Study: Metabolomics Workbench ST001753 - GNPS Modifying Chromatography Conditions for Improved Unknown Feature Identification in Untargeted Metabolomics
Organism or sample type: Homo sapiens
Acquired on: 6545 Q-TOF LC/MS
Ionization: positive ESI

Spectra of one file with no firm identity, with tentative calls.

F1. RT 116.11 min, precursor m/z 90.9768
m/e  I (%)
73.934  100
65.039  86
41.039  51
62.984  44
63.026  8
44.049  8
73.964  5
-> No confident formula. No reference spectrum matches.

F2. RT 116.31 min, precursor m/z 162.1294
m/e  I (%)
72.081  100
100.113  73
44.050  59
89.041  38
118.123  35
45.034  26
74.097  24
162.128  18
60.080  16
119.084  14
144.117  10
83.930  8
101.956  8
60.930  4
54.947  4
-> Fragments with one fitting formula: 72.081 C4H10N+, 60.080 C3H10N+, 44.050 C2H6N+. No confident formula. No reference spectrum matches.

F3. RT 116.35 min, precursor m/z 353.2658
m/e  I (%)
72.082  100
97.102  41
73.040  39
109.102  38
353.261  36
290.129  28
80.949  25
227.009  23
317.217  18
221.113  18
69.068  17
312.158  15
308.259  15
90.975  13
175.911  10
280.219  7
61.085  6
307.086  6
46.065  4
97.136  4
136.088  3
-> Fragments with one fitting formula: 109.102 C8H13+, 97.102 C7H13+, 73.040 C2H5N2O+, 72.082 C4H10N+. No confident formula. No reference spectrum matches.
